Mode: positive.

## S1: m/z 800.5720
[87.044, 5] "C4H7O2+" | [89.060, 11] "C4H9O2+" | [103.039, 14] "C4H7O3+" | [133.086, 7] | [311.294, 100] "C20H39O2+" | [312.297, 9]
-> Likely CCCCCCCCCCCCCCCCCC(=O)OCCOCCOCCOCCOCCOCCOCCOCCOCCOCCOCC(=O)O or a close isomer (C40H78O14, [M+NH4]+). Likely class: Carboxylic acids and derivatives. (p = 0.74). Elutes at 8.5 min.
Possible structures for C40H78O14 [M+NH4]+ (probability): CCCCCCCCCCCCCCCCCC(=O)OCCOCCOCCOCCOCCOCCOCCOCCOCCOCCOCC(=O)O, p=74%; other, p=26%

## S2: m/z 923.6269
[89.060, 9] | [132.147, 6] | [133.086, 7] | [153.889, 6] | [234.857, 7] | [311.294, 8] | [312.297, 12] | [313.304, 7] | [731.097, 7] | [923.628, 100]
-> Ion formula probably C46H92NaO16+. This scan alone may not settle the call. Elutes at 8.4 min.

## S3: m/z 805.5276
[89.060, 6] "C4H9O2+" | [231.085, 6] "C8H16NaO6+" | [261.131, 7] "C10H22NaO6+" | [275.110, 20] "C10H20NaO7+" | [305.156, 10] "C12H26NaO7+" | [319.136, 17] "C12H24NaO8+" | [349.182, 2] "C14H30NaO8+" | [363.163, 9] | [407.188, 2] "C16H32NaO10+" | [805.528, 100] "C40H78NaO14+ (precursor)"
-> C40H78NaO14+; most likely C40H78O14 as [M+Na]+. No structure assigned. (p = 0.80). Elutes at 8.5 min.
Possible structures for C40H78O14 [M+Na]+ (probability): CCCCCCCCCCCCCCCCCC(=O)OCCOCCOCCOCCOCCOCCOCCOCCOCCOCCOCC(=O)O, p=26%; other, p=74%

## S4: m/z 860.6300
[81.070, 4] "C6H9+" | [87.044, 8] "C4H7O2+" | [89.060, 31] "C4H9O2+" | [95.085, 4] "C7H11+" | [133.086, 18] | [171.138, 4] "C10H19O2+" | [177.112, 5] "C8H17O4+" | [283.262, 4] "C18H35O2+" | [297.278, 100] "C19H37O2+" | [298.281, 7]
-> C43H90NO15+; most likely C43H86O15 as [M+NH4]+. No structure assigned. (p = 0.82). Elutes at 8.2 min.
Possible structures for C43H86O15 [M+NH4]+ (probability): CCCCCCCCCCCCCCCCC(=O)OCCOCCOCCOCCOCCOCCOCCOCCOCCOCCOCCOCCOCCO (in silico), p=18%; other, p=82%

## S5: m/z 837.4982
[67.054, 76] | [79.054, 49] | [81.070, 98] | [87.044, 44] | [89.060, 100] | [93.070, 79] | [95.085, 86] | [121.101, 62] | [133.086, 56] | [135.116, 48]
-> Fragments with one fitting formula: 135.116 C10H15+, 121.101 C9H13+, 95.085 C7H11+, 93.070 C7H9+, 89.060 C4H9O2+, 87.044 C4H7O2+, 81.070 C6H9+, 79.054 C6H7+, 67.054 C5H7+. Possible markers: 89.060 (polyethylene glycol unit). Elutes at 8.2 min.

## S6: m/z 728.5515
[89.060, 20] "C4H9O2+" | [133.086, 12] | [297.278, 100] "C19H37O2+" | [298.281, 6]
-> C37H78NO12+; most likely C37H74O12 as [M+NH4]+. No structure assigned. (p = 0.87). Elutes at 8.1 min.
Possible structures for C37H74O12 [M+NH4]+ (probability): CCCCCCCCCCCCCCCCC(=O)OCCOCCOCCOCCOCCOCCOCCOCCOCCOCCO (in silico), p=19%; other, p=81%

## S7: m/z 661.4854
[81.070, 87] "C6H9+" | [89.060, 81] | [95.086, 100] "C7H11+" | [109.101, 59] "C8H13+" | [121.101, 44] "C9H13+" | [123.117, 43] "C9H15+" | [133.086, 52] | [135.117, 48] "C10H15+" | [227.201, 44] "C14H27O2+" | [343.337, 68] "C25H43+"
-> C34H70NaO10+; most likely C34H70O10 as [M+Na]+. No structure assigned. This ion alone may not settle the call. (p = 0.82). Elutes at 8.3 min.

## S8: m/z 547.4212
[67.054, 18] "C5H7+" | [81.070, 36] "C6H9+" | [83.086, 16] "C6H11+" | [89.060, 15] | [95.085, 42] "C7H11+" | [97.101, 20] "C7H13+" | [109.101, 29] "C8H13+" | [123.117, 19] "C9H15+" | [289.288, 23] "C21H37+" | [309.278, 100] "C20H37O2+"
-> Tentatively CCCCCCCCC=CCCCCCCCC(=O)OCCOCCOCCOCCOCCOCCO or a related isomer (C30H58O8, [M+H]+). (p = 0.55). Elutes at 8.2 min.
Possible structures for C30H58O8 [M+H]+ (probability): CCCCCCCCC=CCCCCCCCC(=O)OCCOCCOCCOCCOCCOCCO, p=55%; other, p=45%

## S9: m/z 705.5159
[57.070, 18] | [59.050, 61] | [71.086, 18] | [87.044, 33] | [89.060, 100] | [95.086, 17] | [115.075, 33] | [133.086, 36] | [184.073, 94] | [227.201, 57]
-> Fragments with one fitting formula: 115.075 C6H11O2+, 95.086 C7H11+, 89.060 C4H9O2+, 87.044 C4H7O2+, 71.086 C5H11+, 59.050 C3H7O+, 57.070 C4H9+. Possible markers: 89.060 (polyethylene glycol unit). Candidate ion formulas, none certain: C37H74N2O8P+, score 0.30. Elutes at 8.3 min.

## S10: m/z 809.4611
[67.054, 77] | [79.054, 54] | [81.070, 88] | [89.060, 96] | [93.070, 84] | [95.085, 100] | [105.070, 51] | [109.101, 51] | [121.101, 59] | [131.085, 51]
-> Fragments with one fitting formula: 131.085 C10H11+, 121.101 C9H13+, 109.101 C8H13+, 105.070 C8H9+, 95.085 C7H11+, 93.070 C7H9+, 89.060 C4H9O2+, 81.070 C6H9+, 79.054 C6H7+, 67.054 C5H7+. Possible markers: 89.060 (polyethylene glycol unit). Elutes at 8.1 min.

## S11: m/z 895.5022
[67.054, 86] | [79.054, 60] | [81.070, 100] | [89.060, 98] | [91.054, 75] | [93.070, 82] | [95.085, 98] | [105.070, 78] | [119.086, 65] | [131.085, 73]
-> Fragments with one fitting formula: 131.085 C10H11+, 119.086 C9H11+, 105.070 C8H9+, 95.085 C7H11+, 93.070 C7H9+, 91.054 C7H7+, 89.060 C4H9O2+, 81.070 C6H9+, 79.054 C6H7+, 67.054 C5H7+. Possible markers: 91.054 (benzyl or tropylium), 89.060 (polyethylene glycol unit). Elutes at 8.2 min.

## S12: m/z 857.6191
[89.060, 21] "C4H9O2+" | [133.086, 13] | [311.294, 100] "C20H39O2+" | [312.297, 9]
-> Ion formula probably C44H89O15+. (p = 0.73). Elutes at 8.5 min.

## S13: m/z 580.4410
[71.086, 4] "C5H11+" | [143.106, 94] "C8H15O2+" | [171.138, 10] "C10H19O2+" | [199.169, 10] "C12H23O2+" | [227.200, 100] "C14H27O2+" | [228.204, 5]
-> Likely CCCCCCCCCCCC(=O)OCCOCCOCCOCCOCCOCCOC(=O)CCCCC or a close isomer (C30H58O9, [M+NH4]+). Likely class: Glycerolipids. (p = 0.73). Elutes at 8.2 min.
Possible structures for C30H58O9 [M+NH4]+ (probability): CCCCCCCCCCCC(=O)OCCOCCOCCOCCOCCOCCOC(=O)CCCCC, p=73%; other, p=27%

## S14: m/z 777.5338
[71.086, 21] "C5H11+" | [81.070, 21] "C6H9+" | [87.044, 36] "C4H7O2+" | [89.060, 92] "C4H9O2+" | [93.070, 19] "C7H9+" | [95.086, 26] "C7H11+" | [121.101, 21] "C9H13+" | [133.086, 45] | [311.294, 41] "C20H39O2+" | [777.534, 100] "C39H78NaO13+ (precursor)"
-> C39H78NaO13+; most likely C39H78O13 as [M+Na]+. No structure assigned. This ion alone may not settle the call. (p = 0.76). Elutes at 8.1 min.

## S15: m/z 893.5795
[67.055, 17] "C5H7+" | [81.070, 11] "C6H9+" | [87.044, 11] "C4H7O2+" | [89.060, 44] "C4H9O2+" | [93.070, 10] "C7H9+" | [95.085, 11] "C7H11+" | [121.101, 10] "C9H13+" | [133.086, 22] | [275.109, 20] "C10H20NaO7+" | [893.581, 100] "C44H86NaO16+ (precursor)"
-> Tentatively CCCCCCCCCCCCCCCCCC(=O)OCCOCCOCCOCCOCCOCCOCCOCCOCCOCCOCCOCCOCC(=O)O or a related isomer (C44H86O16, [M+Na]+). Likely class: Carboxylic acids and derivatives. This ion alone may not settle the call. (p = 0.62). Elutes at 8.4 min.

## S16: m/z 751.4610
[67.055, 58] "C5H7+" | [81.070, 73] "C6H9+" | [89.060, 100] | [93.070, 41] "C7H9+" | [95.085, 83] "C7H11+" | [109.101, 45] "C8H13+" | [121.101, 40] "C9H13+" | [133.085, 53] | [135.116, 47] "C10H15+" | [227.201, 42] "C14H27O2+"
-> Ion formula probably C41H67O12+. This scan alone may not settle the call. (p = 0.78). Elutes at 8.3 min.

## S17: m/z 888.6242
[87.044, 6] "C4H7O2+" | [89.060, 16] "C4H9O2+" | [103.039, 13] "C4H7O3+" | [133.086, 10] | [311.294, 100] "C20H39O2+" | [312.297, 8]
-> Tentatively CCCCCCCCCCCCCCCCCC(=O)OCCOCCOCCOCCOCCOCCOCCOCCOCCOCCOCCOCCOCC(=O)O or a related isomer (C44H86O16, [M+NH4]+). Likely class: Carboxylic acids and derivatives. (p = 0.68). Elutes at 8.4 min.
Possible structures for C44H86O16 [M+NH4]+ (probability): CCCCCCCCCCCCCCCCCC(=O)OCCOCCOCCOCCOCCOCCOCCOCCOCCOCCOCCOCCOCC(=O)O, p=68%; other, p=32%

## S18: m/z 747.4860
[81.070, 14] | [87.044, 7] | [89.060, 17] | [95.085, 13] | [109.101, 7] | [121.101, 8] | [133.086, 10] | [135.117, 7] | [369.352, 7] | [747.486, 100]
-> Fragments with one fitting formula: 135.117 C10H15+, 121.101 C9H13+, 109.101 C8H13+, 95.085 C7H11+, 89.060 C4H9O2+, 87.044 C4H7O2+, 81.070 C6H9+. Possible markers: 89.060 (polyethylene glycol unit). Candidate ion formulas, none certain: C39H71O13+, score 0.30. Elutes at 8.3 min.

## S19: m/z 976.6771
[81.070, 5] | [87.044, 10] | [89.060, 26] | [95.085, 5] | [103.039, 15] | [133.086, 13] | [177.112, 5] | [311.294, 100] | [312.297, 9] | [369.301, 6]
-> Fragments with one fitting formula: 103.039 C4H7O3+, 89.060 C4H9O2+, 87.044 C4H7O2+. Possible markers: 89.060 (polyethylene glycol unit). Elutes at 8.4 min.

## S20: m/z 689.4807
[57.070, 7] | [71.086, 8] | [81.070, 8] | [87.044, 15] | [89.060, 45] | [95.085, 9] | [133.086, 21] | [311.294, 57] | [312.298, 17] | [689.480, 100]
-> Fragments with one fitting formula: 95.085 C7H11+, 89.060 C4H9O2+, 87.044 C4H7O2+, 81.070 C6H9+, 71.086 C5H11+, 57.070 C4H9+. Possible markers: 89.060 (polyethylene glycol unit). Elutes at 8.2 min.

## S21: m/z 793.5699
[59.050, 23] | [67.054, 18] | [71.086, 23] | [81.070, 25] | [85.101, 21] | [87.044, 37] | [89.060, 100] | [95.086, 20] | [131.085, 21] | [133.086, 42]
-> Fragments with one fitting formula: 131.085 C10H11+, 95.086 C7H11+, 89.060 C4H9O2+, 87.044 C4H7O2+, 85.101 C6H13+, 81.070 C6H9+, 71.086 C5H11+, 67.054 C5H7+, 59.050 C3H7O+. Possible markers: 89.060 (polyethylene glycol unit). Elutes at 8.3 min.

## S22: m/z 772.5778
[87.044, 5] "C4H7O2+" | [89.060, 25] "C4H9O2+" | [133.086, 15] | [297.278, 100] "C19H37O2+" | [298.281, 5]
-> C39H82NO13+; most likely C39H78O13 as [M+NH4]+. No structure assigned. (p = 0.83). Elutes at 8.1 min.
Possible structures for C39H78O13 [M+NH4]+ (probability): CCCCCCCCCCCCCCCCC(=O)OCCOCCOCCOCCOCCOCCOCCOCCOCCOCCOCCO (in silico), p=19%; other, p=81%

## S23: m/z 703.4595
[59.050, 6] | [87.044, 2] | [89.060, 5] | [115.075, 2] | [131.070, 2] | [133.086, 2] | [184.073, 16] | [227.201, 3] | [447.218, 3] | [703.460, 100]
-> Fragments with one fitting formula: 131.070 C6H11O3+, 115.075 C6H11O2+, 89.060 C4H9O2+, 87.044 C4H7O2+, 59.050 C3H7O+. Possible markers: 89.060 (polyethylene glycol unit). Elutes at 8.3 min.

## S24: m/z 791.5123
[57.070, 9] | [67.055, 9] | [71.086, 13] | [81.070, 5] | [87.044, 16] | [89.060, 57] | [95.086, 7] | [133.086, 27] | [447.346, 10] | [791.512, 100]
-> Fragments with one fitting formula: 95.086 C7H11+, 89.060 C4H9O2+, 87.044 C4H7O2+, 81.070 C6H9+, 71.086 C5H11+, 67.055 C5H7+, 57.070 C4H9+. Possible markers: 89.060 (polyethylene glycol unit). Elutes at 8.2 min.

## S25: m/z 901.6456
[87.044, 6] "C4H7O2+" | [89.060, 29] "C4H9O2+" | [133.086, 16] | [311.294, 100] "C20H39O2+" | [312.298, 14]
-> Ion formula probably C46H93O16+. (p = 0.62). Elutes at 8.5 min.
Possible structures for C46H92O16 [M+H]+ (probability): CCCCCCCCCCCCCCCCCC(=O)OCCOCCOCCOCCOCCOCCOCCOCCOCCOCCOCCOCCOCCOCCO, p=49%; other, p=51%

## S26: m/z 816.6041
[81.070, 5] "C6H9+" | [87.044, 6] "C4H7O2+" | [89.060, 30] "C4H9O2+" | [95.085, 5] "C7H11+" | [133.086, 18] | [171.138, 4] "C10H19O2+" | [283.262, 4] "C18H35O2+" | [297.278, 100] "C19H37O2+" | [298.281, 7]
-> C41H86NO14+; most likely C41H82O14 as [M+NH4]+. No structure assigned. (p = 0.83). Elutes at 8.2 min.
Possible structures for C41H82O14 [M+NH4]+ (probability): CCCCCCCCCCCCCCCCC(=O)OCCOCCOCCOCCOCCOCCOCCOCCOCCOCCOCCOCCO (in silico), p=13%; other, p=87%

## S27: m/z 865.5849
[81.070, 25] "C6H9+" | [87.044, 39] "C4H7O2+" | [89.060, 100] "C4H9O2+" | [93.070, 31] "C7H9+" | [95.085, 28] "C7H11+" | [105.070, 22] "C8H9+" | [119.086, 22] "C9H11+" | [121.101, 22] "C9H13+" | [133.086, 43] | [865.585, 68] "C43H86NaO15+ (precursor)"
-> C43H86NaO15+; most likely C43H86O15 as [M+Na]+. No structure assigned. This ion alone may not settle the call. (p = 0.77). Elutes at 8.2 min.

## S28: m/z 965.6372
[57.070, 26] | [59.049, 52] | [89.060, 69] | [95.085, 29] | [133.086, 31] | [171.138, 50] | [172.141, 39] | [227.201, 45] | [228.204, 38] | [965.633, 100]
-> Fragments with one fitting formula: 171.138 C10H19O2+, 95.085 C7H11+, 89.060 C4H9O2+, 59.049 C3H7O+, 57.070 C4H9+. Possible markers: 89.060 (polyethylene glycol unit). Elutes at 8.3 min.

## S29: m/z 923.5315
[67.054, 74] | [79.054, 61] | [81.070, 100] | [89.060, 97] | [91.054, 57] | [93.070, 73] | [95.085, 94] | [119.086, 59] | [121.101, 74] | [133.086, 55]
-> Fragments with one fitting formula: 121.101 C9H13+, 119.086 C9H11+, 95.085 C7H11+, 93.070 C7H9+, 91.054 C7H7+, 89.060 C4H9O2+, 81.070 C6H9+, 79.054 C6H7+, 67.054 C5H7+. Possible markers: 91.054 (benzyl or tropylium), 89.060 (polyethylene glycol unit). Elutes at 8.3 min.

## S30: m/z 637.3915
[67.054, 36] "C5H7+" | [81.070, 50] "C6H9+" | [89.060, 51] "C4H9O2+" | [95.085, 62] "C7H11+" | [101.060, 44] "C5H9O2+" | [311.294, 49] "C20H39O2+" | [457.326, 34] "C27H46NaO4+" | [517.350, 36] | [577.372, 40] | [637.391, 100] "C33H58NaO10+ (precursor)"
-> Ion formula probably C33H58NaO10+. (p = 0.52). Elutes at 8.2 min.

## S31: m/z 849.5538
[81.070, 7] "C6H9+" | [87.044, 8] "C4H7O2+" | [89.060, 13] "C4H9O2+" | [95.085, 6] "C7H11+" | [275.109, 12] "C10H20NaO7+" | [319.136, 4] "C12H24NaO8+" | [393.210, 4] | [407.188, 4] "C16H32NaO10+" | [539.271, 8] "C24H43O13+" | [849.554, 100] "C42H82NaO15+ (precursor)"
-> C42H82NaO15+; most likely C42H82O15 as [M+Na]+. No structure assigned. (p = 0.88). Elutes at 8.4 min.
Possible structures for C42H82O15 [M+Na]+ (probability): CCCCCCCCCCCCCCCCCC(=O)OCCOCCOCCOCCOCCOCCOCCOCCOCCOCCOCCOCC(=O)O, p=49%; other, p=51%

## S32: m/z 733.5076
[59.050, 7] "C3H7O+" | [67.055, 6] "C5H7+" | [72.045, 7] | [81.070, 6] "C6H9+" | [87.044, 9] "C4H7O2+" | [89.060, 28] "C4H9O2+" | [95.085, 5] "C7H11+" | [133.086, 11] | [311.294, 10] "C20H39O2+" | [733.508, 100] "C37H74NaO12+ (precursor)"
-> C37H74NaO12+; most likely C37H74O12 as [M+Na]+. No structure assigned. This ion alone may not settle the call. (p = 0.80). Elutes at 8.1 min.

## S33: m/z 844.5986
[87.044, 5] "C4H7O2+" | [89.060, 12] "C4H9O2+" | [103.039, 20] "C4H7O3+" | [133.086, 7] | [311.294, 100] "C20H39O2+" | [312.297, 8]
-> Tentatively CCCCCCCCCCCCCCCCCC(=O)OCCOCCOCCOCCOCCOCCOCCOCCOCCOCCOCCOCC(=O)O or a related isomer (C42H82O15, [M+NH4]+). (p = 0.69). Elutes at 8.4 min.
Possible structures for C42H82O15 [M+NH4]+ (probability): CCCCCCCCCCCCCCCCCC(=O)OCCOCCOCCOCCOCCOCCOCCOCCOCCOCCOCCOCC(=O)O, p=69%; other, p=31%

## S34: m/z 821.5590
[67.054, 26] "C5H7+" | [81.070, 39] "C6H9+" | [87.044, 41] "C4H7O2+" | [89.060, 100] "C4H9O2+" | [93.070, 26] "C7H9+" | [95.085, 34] "C7H11+" | [107.086, 22] "C8H11+" | [131.085, 28] "C10H11+" | [133.086, 58] | [821.568, 35] "C41H82NaO14+ (precursor)"
-> Ion formula probably C41H82NaO14+. This ion alone may not settle the call. (p = 0.70). Elutes at 8.1 min.

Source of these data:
Organism or sample type: Homo sapiens
Instrument: Q Exactive
Study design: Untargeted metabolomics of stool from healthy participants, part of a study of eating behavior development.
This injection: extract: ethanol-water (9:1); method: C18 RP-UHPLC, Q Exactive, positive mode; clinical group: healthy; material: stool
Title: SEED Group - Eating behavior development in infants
